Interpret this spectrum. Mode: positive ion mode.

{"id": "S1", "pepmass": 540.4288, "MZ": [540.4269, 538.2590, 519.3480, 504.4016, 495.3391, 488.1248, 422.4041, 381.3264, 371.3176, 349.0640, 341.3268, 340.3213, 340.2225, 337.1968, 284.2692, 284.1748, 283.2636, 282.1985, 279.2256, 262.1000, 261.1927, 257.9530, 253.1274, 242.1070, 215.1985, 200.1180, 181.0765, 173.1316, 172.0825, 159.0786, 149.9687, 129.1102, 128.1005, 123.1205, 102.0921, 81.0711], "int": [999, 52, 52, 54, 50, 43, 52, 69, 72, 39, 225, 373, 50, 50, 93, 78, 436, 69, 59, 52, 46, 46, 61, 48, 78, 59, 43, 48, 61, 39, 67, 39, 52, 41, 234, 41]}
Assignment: Low-mass fragments fit 173.1316 C13H17+. Eluted at 347 s.
